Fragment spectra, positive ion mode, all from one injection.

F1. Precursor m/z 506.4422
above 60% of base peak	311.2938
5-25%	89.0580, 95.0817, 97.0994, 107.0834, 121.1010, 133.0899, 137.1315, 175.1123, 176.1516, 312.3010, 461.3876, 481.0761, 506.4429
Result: Ion formula probably C28H60NO6+. Much of the strong signal is not assigned to this ion. Eluted at 6.8 min.

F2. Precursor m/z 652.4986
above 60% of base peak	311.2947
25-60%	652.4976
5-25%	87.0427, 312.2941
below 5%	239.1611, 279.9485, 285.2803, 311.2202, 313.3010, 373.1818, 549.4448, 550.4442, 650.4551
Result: Tentatively CCCCCCCCC=CCCCCCCCC(=O)OCCOCCOCCOCCOCCOCCOCCOCCO or a related isomer (C34H66O10, [M+NH4]+). Likely class: Fatty Acyls. This scan alone may not settle the call. (p = 0.52). Eluted at 7.0 min.
Structure candidates for C34H66O10 [M+NH4]+, most likely first: CCCCCCCCC=CCCCCCCCC(=O)OCCOCCOCCOCCOCCOCCOCCOCCO, p=52%; something else, p=48%
Peak assignments: 311.2947 C20H39O2+; 652.4976 precursor

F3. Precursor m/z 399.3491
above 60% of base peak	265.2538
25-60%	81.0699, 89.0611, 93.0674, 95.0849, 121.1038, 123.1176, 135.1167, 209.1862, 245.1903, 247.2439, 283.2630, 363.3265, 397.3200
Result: Ion formula probably C24H47O4+. This scan alone may not settle the call. Much of the strong signal is not assigned to this ion. Eluted at 7.2 min.

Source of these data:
Sample origin: Homo sapiens
MS platform: maXis
Preparation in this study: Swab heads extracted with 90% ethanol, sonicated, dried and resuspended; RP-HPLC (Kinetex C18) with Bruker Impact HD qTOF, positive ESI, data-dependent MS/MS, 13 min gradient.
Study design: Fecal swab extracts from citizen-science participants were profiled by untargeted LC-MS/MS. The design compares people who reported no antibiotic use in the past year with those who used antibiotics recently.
Run details: material: feces (swab extract); extract: 90% ethanol; method: RP C18 LC-MS/MS positive, maXis qTOF
Title: AMG 500 antibiotics 09222016
Keywords: Fecal, American Gut, antibiotic
Repository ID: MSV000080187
